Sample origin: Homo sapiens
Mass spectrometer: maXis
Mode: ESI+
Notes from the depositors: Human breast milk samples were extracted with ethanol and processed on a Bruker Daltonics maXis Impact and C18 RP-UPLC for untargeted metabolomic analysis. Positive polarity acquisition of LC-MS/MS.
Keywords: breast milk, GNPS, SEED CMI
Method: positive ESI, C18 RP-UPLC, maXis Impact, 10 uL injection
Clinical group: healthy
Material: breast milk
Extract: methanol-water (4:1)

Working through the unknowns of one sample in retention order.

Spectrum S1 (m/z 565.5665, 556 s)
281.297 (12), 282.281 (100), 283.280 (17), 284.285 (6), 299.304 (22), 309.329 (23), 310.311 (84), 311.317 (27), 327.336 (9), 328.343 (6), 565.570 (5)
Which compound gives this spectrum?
Likely N-[2-(hexadecanoylamino)ethyl]octadecanamide, CCCCCCCCCCCCCCCCCC(=O)NCCNC(=O)CCCCCCCCCCCCCCC or a close isomer (C36H72N2O2, [M+H]+). This scan alone may not settle the call.
Possible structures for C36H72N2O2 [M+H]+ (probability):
N-[2-(hexadecanoylamino)ethyl]octadecanamide, CCCCCCCCCCCCCCCCCC(=O)NCCNC(=O)CCCCCCCCCCCCCCC 74%
something else 26%

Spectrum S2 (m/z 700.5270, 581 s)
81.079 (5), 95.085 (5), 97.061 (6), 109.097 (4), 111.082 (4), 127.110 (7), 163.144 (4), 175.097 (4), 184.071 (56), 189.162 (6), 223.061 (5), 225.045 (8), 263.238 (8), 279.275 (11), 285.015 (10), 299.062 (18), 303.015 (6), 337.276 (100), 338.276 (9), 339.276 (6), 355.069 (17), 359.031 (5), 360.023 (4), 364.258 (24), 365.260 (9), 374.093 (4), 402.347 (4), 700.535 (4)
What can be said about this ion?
Composition C39H75NO7P+; not identified further.

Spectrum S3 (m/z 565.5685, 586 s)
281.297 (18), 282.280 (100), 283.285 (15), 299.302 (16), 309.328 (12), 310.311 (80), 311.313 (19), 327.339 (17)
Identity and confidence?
Likely N-[2-(hexadecanoylamino)ethyl]octadecanamide, CCCCCCCCCCCCCCCCCC(=O)NCCNC(=O)CCCCCCCCCCCCCCC or a close isomer (C36H72N2O2, [M+H]+). Class: Fatty Acyls.
Possible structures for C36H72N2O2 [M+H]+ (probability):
N-[2-(hexadecanoylamino)ethyl]octadecanamide, CCCCCCCCCCCCCCCCCC(=O)NCCNC(=O)CCCCCCCCCCCCCCC 73%
something else 27%

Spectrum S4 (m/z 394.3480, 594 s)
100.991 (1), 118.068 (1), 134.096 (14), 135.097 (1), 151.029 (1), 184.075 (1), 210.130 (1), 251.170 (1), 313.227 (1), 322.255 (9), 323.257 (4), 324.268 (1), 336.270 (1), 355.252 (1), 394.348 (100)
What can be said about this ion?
Likely DODPA, CC(C)(C)CC(C)(C)c1ccc(Nc2ccc(C(C)(C)CC(C)(C)C)cc2)cc1 or a close isomer (C28H43N, [M+H]+). This scan alone may not settle the call.
Possible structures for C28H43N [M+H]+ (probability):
DODPA, CC(C)(C)CC(C)(C)c1ccc(Nc2ccc(C(C)(C)CC(C)(C)C)cc2)cc1 43%
CCCCCC(C)(C)c1ccc(Nc2ccc(C(C)(C)CCCCC)cc2)cc1 12%
CCC(C)(C)C(C)(C)c1ccc(Nc2ccc(C(C)(C)C(C)(C)CC)cc2)cc1 4%
CCCC(C)C(C)(C)c1ccc(Nc2ccc(C(C)(C)C(C)CCC)cc2)cc1 3%
something else 38%

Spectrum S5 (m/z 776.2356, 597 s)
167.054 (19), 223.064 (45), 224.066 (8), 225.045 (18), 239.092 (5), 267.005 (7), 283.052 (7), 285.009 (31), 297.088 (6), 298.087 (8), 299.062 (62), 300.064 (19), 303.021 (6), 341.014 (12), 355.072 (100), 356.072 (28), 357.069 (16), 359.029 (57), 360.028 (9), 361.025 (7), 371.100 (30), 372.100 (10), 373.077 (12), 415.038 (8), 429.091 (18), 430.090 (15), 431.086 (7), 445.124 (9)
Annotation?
Likely siloxane background ion.

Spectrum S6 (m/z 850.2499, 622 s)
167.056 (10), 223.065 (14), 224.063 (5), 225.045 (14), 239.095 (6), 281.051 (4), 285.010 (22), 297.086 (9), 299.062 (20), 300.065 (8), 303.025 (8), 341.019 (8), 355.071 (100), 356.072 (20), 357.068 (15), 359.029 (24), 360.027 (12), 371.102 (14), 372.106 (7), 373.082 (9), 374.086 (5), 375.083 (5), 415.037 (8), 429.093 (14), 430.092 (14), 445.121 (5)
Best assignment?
Likely siloxane background ion.

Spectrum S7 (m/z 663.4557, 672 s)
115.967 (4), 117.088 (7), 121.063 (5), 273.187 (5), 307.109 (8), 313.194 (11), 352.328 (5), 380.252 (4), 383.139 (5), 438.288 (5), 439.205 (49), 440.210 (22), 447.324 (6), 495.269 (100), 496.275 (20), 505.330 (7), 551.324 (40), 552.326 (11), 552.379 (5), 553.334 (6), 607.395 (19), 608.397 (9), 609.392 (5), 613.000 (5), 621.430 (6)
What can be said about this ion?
Losses from the precursor: C4H8 to 607.395. Main product ions: 607.395 C38H56O4P+, 495.269 C30H40O4P+, 439.205 C26H32O4P+, 307.109 C16H20O4P+. Likely Tris(2,4-di-tert-butylphenyl)phosphate, CC(C)(C)c1ccc(OP(=O)(Oc2ccc(C(C)(C)C)cc2C(C)(C)C)Oc2ccc(C(C)(C)C)cc2C(C)(C)C)c(C(C)(C)C)c1 (C42H63O4P, [M+H]+).
Possible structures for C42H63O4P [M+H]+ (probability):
Tris(2,4-di-tert-butylphenyl)phosphate, CC(C)(C)c1ccc(OP(=O)(Oc2ccc(C(C)(C)C)cc2C(C)(C)C)Oc2ccc(C(C)(C)C)cc2C(C)(C)C)c(C(C)(C)C)c1 82%
something else 18%

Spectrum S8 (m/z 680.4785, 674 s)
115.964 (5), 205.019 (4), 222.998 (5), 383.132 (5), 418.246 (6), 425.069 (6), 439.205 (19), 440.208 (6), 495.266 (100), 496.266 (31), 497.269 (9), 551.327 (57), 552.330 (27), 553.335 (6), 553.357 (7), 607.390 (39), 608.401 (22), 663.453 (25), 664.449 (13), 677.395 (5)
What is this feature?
Losses from the precursor: NH3 to 663.453. Likely Tris(2,4-di-tert-butylphenyl)phosphate, CC(C)(C)c1ccc(OP(=O)(Oc2ccc(C(C)(C)C)cc2C(C)(C)C)Oc2ccc(C(C)(C)C)cc2C(C)(C)C)c(C(C)(C)C)c1 (C42H63O4P, [M+NH4]+).
Possible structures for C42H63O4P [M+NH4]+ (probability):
Tris(2,4-di-tert-butylphenyl)phosphate, CC(C)(C)c1ccc(OP(=O)(Oc2ccc(C(C)(C)C)cc2C(C)(C)C)Oc2ccc(C(C)(C)C)cc2C(C)(C)C)c(C(C)(C)C)c1 79%
something else 21%

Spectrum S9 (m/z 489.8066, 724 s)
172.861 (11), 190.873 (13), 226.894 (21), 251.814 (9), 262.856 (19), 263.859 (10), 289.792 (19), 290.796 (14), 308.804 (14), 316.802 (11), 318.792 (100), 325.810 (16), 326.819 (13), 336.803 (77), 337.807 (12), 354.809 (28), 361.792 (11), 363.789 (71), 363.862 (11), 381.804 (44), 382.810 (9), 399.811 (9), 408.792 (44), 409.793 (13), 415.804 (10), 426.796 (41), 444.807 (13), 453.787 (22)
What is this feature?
Likely inorganic or metal-containing ion.

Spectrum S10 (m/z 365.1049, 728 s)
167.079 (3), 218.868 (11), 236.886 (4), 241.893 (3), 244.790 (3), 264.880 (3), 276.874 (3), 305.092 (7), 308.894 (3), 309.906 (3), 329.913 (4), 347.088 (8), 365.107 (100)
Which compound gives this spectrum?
Tentative composition C12H22NaO11+. This scan alone may not settle the call.

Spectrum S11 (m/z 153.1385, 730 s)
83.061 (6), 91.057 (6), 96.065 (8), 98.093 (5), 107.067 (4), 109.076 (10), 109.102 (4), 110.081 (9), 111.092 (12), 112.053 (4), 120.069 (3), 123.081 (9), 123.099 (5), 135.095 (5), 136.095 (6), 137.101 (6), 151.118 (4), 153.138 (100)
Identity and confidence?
Losses from the precursor: C3H6 to 111.092. Composition C9H17N2+; not identified further.

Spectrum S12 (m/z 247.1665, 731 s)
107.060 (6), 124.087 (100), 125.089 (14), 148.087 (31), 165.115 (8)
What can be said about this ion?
Composition C12H19N6+; not identified further. This scan alone may not settle the call.

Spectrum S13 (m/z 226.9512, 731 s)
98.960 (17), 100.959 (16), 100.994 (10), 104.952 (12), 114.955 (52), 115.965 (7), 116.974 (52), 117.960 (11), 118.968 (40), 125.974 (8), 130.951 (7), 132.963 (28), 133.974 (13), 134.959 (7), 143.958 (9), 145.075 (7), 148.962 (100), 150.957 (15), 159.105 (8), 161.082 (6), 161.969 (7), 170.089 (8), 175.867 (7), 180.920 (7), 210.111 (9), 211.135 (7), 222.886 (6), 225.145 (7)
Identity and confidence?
Likely inorganic or metal-containing ion.

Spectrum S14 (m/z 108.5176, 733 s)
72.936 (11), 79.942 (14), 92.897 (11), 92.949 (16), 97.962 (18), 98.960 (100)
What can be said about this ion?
Likely inorganic or metal-containing ion.

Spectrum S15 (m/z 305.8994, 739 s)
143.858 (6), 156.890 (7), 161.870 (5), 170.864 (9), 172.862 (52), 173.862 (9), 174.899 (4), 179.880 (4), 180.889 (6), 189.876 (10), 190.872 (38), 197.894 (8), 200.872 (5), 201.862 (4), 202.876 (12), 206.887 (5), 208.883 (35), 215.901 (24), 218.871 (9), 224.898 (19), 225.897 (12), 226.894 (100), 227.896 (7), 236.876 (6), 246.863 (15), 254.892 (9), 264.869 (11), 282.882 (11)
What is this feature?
Likely inorganic or metal-containing ion.

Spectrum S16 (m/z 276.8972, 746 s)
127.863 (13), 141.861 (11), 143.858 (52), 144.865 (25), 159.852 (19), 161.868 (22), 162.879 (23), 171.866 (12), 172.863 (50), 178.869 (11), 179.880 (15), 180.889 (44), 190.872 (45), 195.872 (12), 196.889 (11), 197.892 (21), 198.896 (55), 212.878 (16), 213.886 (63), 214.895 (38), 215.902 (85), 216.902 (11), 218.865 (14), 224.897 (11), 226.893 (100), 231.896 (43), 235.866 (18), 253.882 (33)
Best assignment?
Likely inorganic or metal-containing ion.

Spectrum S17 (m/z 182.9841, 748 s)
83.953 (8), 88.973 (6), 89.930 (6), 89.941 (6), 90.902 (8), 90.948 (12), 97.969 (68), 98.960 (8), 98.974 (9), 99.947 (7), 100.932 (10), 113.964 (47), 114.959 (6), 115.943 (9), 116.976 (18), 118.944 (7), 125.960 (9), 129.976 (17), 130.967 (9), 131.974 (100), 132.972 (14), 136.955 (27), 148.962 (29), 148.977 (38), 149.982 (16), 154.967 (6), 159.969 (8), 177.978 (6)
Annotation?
Likely inorganic or metal-containing ion.
